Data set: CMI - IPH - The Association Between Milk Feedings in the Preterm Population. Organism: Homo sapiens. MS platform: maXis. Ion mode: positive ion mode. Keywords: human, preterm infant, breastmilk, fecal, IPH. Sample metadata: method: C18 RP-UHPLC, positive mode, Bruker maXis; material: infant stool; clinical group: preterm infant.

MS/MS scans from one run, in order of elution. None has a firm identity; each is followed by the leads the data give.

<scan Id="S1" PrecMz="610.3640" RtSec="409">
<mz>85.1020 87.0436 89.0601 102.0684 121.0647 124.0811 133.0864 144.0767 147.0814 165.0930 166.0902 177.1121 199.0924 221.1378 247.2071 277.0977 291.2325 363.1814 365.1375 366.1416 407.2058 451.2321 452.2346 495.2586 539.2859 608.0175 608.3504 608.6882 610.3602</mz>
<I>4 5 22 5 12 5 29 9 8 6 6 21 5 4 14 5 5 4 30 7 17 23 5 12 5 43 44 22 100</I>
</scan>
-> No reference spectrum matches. Formula: undetermined. By mass alone: 133.0864 C6H13O3+, 89.0601 C4H9O2+, 87.0436 C4H7O2+, 85.1020 C6H13+. Often a marker: 133.0864 (polyethylene glycol unit), 89.0601 (polyethylene glycol unit); isomers are possible.

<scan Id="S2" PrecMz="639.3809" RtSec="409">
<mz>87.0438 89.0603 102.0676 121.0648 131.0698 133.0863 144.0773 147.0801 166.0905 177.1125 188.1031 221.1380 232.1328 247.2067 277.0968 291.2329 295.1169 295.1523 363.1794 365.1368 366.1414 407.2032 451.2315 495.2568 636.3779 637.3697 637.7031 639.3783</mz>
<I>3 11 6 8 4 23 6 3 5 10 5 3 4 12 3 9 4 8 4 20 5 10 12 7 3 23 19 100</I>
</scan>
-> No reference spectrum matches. Formula: undetermined. By mass alone: 133.0863 C6H13O3+, 89.0603 C4H9O2+, 87.0438 C4H7O2+. Often a marker: 133.0863 (polyethylene glycol unit), 89.0603 (polyethylene glycol unit); isomers are possible.

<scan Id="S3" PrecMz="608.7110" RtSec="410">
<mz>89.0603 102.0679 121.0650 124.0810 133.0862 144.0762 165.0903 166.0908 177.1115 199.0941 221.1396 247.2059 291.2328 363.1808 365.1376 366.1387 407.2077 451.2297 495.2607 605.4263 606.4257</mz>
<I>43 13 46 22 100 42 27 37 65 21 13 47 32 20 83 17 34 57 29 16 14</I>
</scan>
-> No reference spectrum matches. Formula: undetermined. By mass alone: 144.0762 C5H10N3O2+, 89.0603 C4H9O2+. Often a marker: 89.0603 (polyethylene glycol unit); isomers are possible.

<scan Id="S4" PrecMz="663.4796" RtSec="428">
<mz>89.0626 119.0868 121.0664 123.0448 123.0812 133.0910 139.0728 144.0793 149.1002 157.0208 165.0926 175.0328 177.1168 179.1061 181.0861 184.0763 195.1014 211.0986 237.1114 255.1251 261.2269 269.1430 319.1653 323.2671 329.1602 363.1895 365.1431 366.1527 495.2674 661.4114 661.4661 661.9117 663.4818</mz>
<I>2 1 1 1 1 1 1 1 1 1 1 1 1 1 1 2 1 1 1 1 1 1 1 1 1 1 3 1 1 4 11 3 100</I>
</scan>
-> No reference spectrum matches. Formula: undetermined. By mass alone: 123.0812 C8H11O+, 123.0448 C7H7O2+.

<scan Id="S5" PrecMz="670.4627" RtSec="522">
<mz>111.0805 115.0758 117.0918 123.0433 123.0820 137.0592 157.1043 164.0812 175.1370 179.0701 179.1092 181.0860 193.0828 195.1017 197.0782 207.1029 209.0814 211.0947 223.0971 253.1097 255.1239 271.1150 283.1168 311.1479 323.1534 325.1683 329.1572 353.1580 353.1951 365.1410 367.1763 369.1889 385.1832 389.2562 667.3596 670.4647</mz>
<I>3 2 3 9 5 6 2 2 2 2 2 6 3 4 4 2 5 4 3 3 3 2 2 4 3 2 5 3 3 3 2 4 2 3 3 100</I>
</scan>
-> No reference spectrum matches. Formula: undetermined. By mass alone: 117.0918 C6H13O2+, 115.0758 C6H11O2+.

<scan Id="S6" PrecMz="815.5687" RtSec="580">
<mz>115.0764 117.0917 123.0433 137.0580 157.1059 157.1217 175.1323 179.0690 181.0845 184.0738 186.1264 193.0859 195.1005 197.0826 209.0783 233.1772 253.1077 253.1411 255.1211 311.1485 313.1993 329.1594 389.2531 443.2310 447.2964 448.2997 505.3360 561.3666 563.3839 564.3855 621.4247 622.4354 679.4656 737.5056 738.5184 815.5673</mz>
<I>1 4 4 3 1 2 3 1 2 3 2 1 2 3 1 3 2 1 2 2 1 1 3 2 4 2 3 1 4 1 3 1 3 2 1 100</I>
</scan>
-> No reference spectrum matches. Formula: undetermined. By mass alone: 117.0917 C6H13O2+, 115.0764 C6H11O2+.
